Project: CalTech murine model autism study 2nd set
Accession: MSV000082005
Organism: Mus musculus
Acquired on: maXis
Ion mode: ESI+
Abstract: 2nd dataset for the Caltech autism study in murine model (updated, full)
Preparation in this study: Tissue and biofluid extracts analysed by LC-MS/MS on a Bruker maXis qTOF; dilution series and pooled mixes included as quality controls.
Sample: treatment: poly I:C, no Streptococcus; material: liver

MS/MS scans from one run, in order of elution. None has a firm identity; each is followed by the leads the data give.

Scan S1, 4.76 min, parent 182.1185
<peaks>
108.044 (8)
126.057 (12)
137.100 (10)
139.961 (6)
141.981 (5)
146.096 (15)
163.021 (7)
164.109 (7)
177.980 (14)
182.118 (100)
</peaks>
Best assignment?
C10H16NO2+; most likely C10H15NO2 as [M+H]+. No structure assigned.

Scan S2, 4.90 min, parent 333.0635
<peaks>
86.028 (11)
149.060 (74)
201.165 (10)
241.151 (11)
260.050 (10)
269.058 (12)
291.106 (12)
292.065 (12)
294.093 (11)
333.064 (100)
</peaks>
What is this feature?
Composition C12H14N4NaO4S+; not identified further. This ion alone may not settle the call.

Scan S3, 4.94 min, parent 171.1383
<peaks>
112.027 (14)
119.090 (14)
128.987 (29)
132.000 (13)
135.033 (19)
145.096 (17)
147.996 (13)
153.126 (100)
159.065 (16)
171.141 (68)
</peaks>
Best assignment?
No annotation.

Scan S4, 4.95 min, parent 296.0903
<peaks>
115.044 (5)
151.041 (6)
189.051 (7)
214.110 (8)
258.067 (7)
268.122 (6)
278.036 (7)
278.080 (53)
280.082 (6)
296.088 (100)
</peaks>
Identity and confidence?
Tentative composition C15H15NNaO4+. This ion alone may not settle the call. (p = 0.86).
Annotated peaks: 296.088 precursor; 278.080 C15H13NNaO3+

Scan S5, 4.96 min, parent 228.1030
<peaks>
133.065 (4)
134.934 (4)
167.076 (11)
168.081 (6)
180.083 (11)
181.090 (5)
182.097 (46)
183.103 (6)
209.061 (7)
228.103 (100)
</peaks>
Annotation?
C14H14NO2+; most likely C14H13NO2 as [M+H]+. No structure assigned. (p = 0.83).
Annotated peaks: 228.103 precursor; 182.097 C13H12N+; 181.090 C13H11N+•; 168.081 C12H10N+; 133.065 C9H9O+

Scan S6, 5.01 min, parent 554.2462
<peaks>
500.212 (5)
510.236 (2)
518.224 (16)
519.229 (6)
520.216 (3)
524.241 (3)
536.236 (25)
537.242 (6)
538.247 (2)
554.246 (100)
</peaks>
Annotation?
Neutral losses: H2O to 536.236, 2 H2O to 518.224, 3 H2O to 500.212.

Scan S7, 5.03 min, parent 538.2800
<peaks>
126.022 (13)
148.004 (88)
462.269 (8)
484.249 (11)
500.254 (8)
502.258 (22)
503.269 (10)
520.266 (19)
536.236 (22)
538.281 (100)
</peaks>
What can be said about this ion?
C26H45NNaO7S+; most likely C26H45NO7S as [M+Na]+. No structure assigned. Class: Steroids and steroid derivatives. (p = 0.93).
Structure candidates for C26H45NO7S [M+Na]+, most likely first: taurohyocholic acid, CC(CCC(=O)NCCS(=O)(=O)O)C1CCC2C3C(O)C(O)C4CC(O)CCC4(C)C3CCC12C 0.30; CC(CCC(=O)NCCS(=O)(=O)O)C1CCC2C3C(O)CC4CC(O)CCC4(C)C3C(O)CC12C 0.04; CC(CCC(=O)NCCS(=O)(=O)O)C1CCC2C3CC(O)C4CC(O)CCC4(C)C3CC(O)C12C 0.04; none of these 0.62
Annotated peaks: 538.281 precursor; 126.022 C2H8NO3S+

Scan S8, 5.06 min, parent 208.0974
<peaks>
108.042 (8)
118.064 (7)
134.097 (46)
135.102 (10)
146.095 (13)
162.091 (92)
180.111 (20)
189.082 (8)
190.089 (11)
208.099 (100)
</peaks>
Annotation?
C11H14NO3+; most likely C11H13NO3 as [M+H]+. No structure assigned. A better scan would help confirm this. (p = 0.72).
Annotated peaks: 208.099 precursor; 162.091 C10H12NO+; 134.097 C9H12N+; 118.064 C8H8N+

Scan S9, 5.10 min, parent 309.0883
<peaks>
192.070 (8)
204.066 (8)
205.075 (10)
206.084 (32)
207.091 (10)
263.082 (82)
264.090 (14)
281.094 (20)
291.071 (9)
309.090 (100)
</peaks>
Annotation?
Tentatively Flazin, O=C(O)c1cc2c([nH]c3ccccc32)c(-c2ccc(CO)o2)n1 or a related isomer (C17H12N2O4, [M+H]+). Class: Harmala alkaloids. (p = 0.52).
Structure candidates for C17H12N2O4 [M+H]+, most likely first: Flazin, O=C(O)c1cc2c([nH]c3ccccc32)c(-c2ccc(CO)o2)n1 0.48; none of these 0.52
Annotated peaks: 309.090 precursor; 281.094 C16H13N2O3+; 264.090 C16H12N2O2+•; 263.082 C16H11N2O2+; 207.091 C14H11N2+; 206.084 C14H10N2+•; 205.075 C14H9N2+; 204.066 C11H10NO3+

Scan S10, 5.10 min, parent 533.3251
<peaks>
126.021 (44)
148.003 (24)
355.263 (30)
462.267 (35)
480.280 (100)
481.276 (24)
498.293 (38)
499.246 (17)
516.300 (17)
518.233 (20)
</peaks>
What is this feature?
Tentatively taurohyocholic acid, CC(CCC(=O)NCCS(=O)(=O)O)C1CCC2C3C(O)C(O)C4CC(O)CCC4(C)C3CCC12C or a related isomer (C26H45NO7S, [M+NH4]+). Class: Steroids and steroid derivatives. (p = 0.56).
Structure candidates for C26H45NO7S [M+NH4]+, most likely first: taurohyocholic acid, CC(CCC(=O)NCCS(=O)(=O)O)C1CCC2C3C(O)C(O)C4CC(O)CCC4(C)C3CCC12C 0.12; none of these 0.88
Annotated peaks: 516.300 C26H46NO7S+; 498.293 C26H44NO6S+; 481.276 C25H41N2O5S+; 480.280 C26H42NO5S+; 462.267 C26H40NO4S+; 355.263 C24H35O2+

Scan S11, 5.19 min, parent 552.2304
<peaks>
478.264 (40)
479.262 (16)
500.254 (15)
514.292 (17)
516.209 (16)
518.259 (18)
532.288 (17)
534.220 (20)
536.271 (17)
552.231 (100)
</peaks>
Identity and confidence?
Neutral losses: H2O to 534.220, 2 H2O to 516.209.

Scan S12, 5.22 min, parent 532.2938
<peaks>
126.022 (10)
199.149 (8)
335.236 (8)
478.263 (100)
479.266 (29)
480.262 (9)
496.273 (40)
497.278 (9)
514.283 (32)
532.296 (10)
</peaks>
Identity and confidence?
Tentatively CC(CC(O)C(=O)NCCS(=O)(=O)O)C1CCC2C3C(O)CC4CC(O)CCC4(C)C3CC(O)C12C or a related isomer (C26H45NO8S, [M+H]+). Class: Steroids and steroid derivatives. (p = 0.51).
Structure candidates for C26H45NO8S [M+H]+, most likely first: CC(CC(O)C(=O)NCCS(=O)(=O)O)C1CCC2C3C(O)CC4CC(O)CCC4(C)C3CC(O)C12C 0.20; CC(CC(O)C(=O)NCCS(=O)(=O)O)C1CC(O)C2C3C(O)CC4CC(O)CCC4(C)C3CCC12C 0.03; none of these 0.77
Annotated peaks: 532.296 precursor; 514.283 C26H44NO7S+; 496.273 C26H42NO6S+; 480.262 C22H42NO8S+; 478.263 C26H40NO5S+; 335.236 C24H31O+; 199.149 C15H19+; 126.022 C2H8NO3S+

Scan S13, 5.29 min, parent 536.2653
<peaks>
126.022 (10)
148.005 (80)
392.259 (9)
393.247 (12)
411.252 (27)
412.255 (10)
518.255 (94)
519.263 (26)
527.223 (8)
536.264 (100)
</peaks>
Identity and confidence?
Tentatively CC(CCC(=O)NCCS(=O)(=O)O)C1CCC2C3C(O)CC4CC(O)CCC4(C)C3CC(=O)C12C or a related isomer (C26H43NO7S, [M+Na]+). (p = 0.60).
Annotated peaks: 536.264 precursor; 519.263 C26H42NNaO6S+•; 518.255 C26H41NNaO6S+; 148.005 C2H7NNaO3S+; 126.022 C2H8NO3S+

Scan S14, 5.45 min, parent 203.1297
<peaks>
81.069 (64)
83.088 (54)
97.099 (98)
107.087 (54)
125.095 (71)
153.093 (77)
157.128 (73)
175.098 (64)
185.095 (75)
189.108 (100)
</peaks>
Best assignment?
Neutral losses: C2H4 to 175.098.

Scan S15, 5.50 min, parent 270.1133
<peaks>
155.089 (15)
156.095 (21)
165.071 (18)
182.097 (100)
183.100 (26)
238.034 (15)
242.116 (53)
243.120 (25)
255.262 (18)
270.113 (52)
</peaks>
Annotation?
C16H16NO3+; most likely C16H15NO3 as [M+H]+. No structure assigned.

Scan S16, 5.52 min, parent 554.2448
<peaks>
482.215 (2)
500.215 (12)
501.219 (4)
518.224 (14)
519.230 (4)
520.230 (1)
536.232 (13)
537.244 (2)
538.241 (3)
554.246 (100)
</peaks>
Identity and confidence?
Neutral losses: H2O to 536.232, 2 H2O to 518.224, 3 H2O to 500.215. Candidate ion formulas, none certain: C27H40NO9S+, score 0.12.

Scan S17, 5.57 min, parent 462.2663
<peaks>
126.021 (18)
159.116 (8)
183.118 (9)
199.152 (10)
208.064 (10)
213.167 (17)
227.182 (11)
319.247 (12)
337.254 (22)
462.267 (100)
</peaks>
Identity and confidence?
Tentative composition C26H40NO4S+. A better scan would help confirm this. (p = 0.81).
Annotated peaks: 462.267 precursor; 337.254 C24H33O+; 319.247 C21H35S+; 227.182 C14H27S+; 213.167 C13H25S+; 208.064 C7H14NO4S+; 199.152 C12H23S+; 183.118 C14H15+; 159.116 C12H15+; 126.021 C2H8NO3S+

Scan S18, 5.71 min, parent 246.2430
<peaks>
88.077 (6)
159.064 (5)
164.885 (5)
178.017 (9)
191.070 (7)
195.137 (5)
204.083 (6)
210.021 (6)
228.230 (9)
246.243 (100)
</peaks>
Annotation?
Tentative composition C14H32NO2+.

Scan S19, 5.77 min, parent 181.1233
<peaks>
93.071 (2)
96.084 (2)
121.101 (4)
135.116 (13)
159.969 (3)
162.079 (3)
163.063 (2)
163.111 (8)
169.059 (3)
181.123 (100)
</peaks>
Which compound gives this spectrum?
C11H17O2+; most likely C11H16O2 as [M+H]+. No structure assigned. (p = 0.87).
Structure candidates for C11H16O2 [M+H]+, most likely first: Dihydroactinidiolide, CC1(C)CCCC2(C)OC(=O)C=C12 0.29; 3a,7,7a-trimethyl-4,7-dihydro-3H-2-benzofuran-1-one, CC1C=CCC2(C)COC(=O)C12C 0.11; 7-methyl-3-oxatricyclo[6.2.1.02,7]undecan-4-one, CC12CCC(=O)OC1C1CCC2C1 0.04; none of these 0.56
Annotated peaks: 181.123 precursor; 163.111 C11H15O+; 135.116 C10H15+; 121.101 C9H13+; 93.071 C7H9+

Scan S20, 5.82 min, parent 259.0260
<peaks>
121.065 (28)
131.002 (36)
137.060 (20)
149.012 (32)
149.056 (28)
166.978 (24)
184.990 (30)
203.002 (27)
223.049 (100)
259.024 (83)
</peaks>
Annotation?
Reads as iron adduct ion (FeC9H15O5+). A better scan would help confirm this. (p = 0.74)

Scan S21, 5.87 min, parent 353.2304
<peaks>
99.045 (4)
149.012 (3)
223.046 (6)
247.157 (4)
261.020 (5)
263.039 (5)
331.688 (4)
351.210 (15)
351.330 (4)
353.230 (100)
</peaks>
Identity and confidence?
Tentative composition C20H33O5+. A better scan would help confirm this.

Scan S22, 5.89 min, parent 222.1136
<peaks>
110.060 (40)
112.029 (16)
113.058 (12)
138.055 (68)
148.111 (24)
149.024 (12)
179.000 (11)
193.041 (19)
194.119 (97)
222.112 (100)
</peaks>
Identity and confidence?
C12H16NO3+; most likely C12H15NO3 as [M+H]+. No structure assigned. (p = 0.82).
Annotated peaks: 222.112 precursor; 194.119 C11H16NO2+; 149.024 C8H5O3+; 138.055 C7H8NO2+; 110.060 C6H8NO+

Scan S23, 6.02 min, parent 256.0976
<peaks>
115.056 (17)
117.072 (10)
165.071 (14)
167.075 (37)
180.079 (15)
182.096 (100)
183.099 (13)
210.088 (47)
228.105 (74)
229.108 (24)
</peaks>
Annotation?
Composition C15H14NO3+; not identified further. A better scan would help confirm this.

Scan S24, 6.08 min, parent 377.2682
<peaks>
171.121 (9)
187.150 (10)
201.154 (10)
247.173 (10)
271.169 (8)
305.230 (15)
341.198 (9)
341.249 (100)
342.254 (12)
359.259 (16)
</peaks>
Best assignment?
C23H37O4+; most likely C23H36O4 as [M+H]+. No structure assigned. (p = 0.82).
Annotated peaks: 359.259 C23H35O3+; 341.249 C23H33O2+; 187.150 C14H19+

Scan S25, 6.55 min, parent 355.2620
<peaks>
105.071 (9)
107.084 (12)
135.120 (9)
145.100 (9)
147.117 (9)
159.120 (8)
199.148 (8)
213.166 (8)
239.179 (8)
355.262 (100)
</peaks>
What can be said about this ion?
Tentative composition C24H35O2+.

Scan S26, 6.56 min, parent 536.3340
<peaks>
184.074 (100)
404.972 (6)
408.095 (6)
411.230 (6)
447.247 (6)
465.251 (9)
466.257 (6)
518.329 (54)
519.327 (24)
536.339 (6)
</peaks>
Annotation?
Tentative composition C26H51NO8P+. (p = 0.58).
Annotated peaks: 536.339 precursor; 466.257 C21H41NO8P+; 184.074 C5H15NO4P+

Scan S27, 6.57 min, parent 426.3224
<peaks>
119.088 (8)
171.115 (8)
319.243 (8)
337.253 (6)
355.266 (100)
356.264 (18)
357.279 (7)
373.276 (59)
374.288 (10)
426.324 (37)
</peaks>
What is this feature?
C24H44NO5+; most likely C24H40O5 as [M+NH4]+. No structure assigned. Class: Steroids and steroid derivatives. (p = 0.76).
Annotated peaks: 426.324 precursor; 374.288 C20H40NO5+; 373.276 C24H37O3+; 355.266 C24H35O2+; 337.253 C24H33O+

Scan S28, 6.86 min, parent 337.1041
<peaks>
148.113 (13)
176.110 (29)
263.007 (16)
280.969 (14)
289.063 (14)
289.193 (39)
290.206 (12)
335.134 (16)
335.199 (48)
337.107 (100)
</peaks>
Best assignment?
Fragments with one fitting formula: 148.113 C10H14N+.

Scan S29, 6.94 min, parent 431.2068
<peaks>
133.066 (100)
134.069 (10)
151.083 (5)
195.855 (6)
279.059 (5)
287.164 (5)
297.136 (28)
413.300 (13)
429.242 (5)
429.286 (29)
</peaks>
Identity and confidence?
Tentative composition C24H31O7+. (p = 0.59).
Annotated peaks: 287.164 C18H23O3+; 133.066 C9H9O+

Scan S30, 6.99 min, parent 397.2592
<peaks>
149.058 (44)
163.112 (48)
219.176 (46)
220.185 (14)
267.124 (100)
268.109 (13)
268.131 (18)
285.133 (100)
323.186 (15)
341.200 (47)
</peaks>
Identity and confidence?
C22H37O6+; most likely C22H36O6 as [M+H]+. No structure assigned. A better scan would help confirm this. (p = 0.70).
Structure candidates for C22H36O6 [M+H]+, most likely first: CC(C)(C)c1cc(CCC(=O)OCC(CO)(CO)CO)cc(C(C)(C)C)c1O 0.24; none of these 0.76
Annotated peaks: 323.186 C18H27O5+; 285.133 C14H21O6+; 268.131 C14H20O5+•; 267.124 C14H19O5+; 219.176 C15H23O+; 163.112 C11H15O+

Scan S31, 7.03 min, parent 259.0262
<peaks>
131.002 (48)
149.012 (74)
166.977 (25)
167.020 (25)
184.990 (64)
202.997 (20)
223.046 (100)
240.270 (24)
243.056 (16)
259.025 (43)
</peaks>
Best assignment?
Likely metal adduct ion. (p = 0.63)

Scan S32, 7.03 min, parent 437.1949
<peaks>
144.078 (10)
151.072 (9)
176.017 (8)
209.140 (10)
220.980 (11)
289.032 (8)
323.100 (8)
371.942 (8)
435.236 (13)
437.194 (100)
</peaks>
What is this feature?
Tentative composition C24H30NaO6+. This ion alone may not settle the call.

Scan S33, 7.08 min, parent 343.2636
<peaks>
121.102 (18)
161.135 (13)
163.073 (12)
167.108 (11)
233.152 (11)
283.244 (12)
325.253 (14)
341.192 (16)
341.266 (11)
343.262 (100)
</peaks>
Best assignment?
Composition C23H35O2+; not identified further.

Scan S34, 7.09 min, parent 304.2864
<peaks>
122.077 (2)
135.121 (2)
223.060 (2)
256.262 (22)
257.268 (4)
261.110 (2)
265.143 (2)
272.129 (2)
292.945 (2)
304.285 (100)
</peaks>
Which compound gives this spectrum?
Tentative composition C17H38NO3+. A better scan would help confirm this. (p = 0.89).
Annotated peaks: 304.285 precursor; 256.262 C16H34NO+
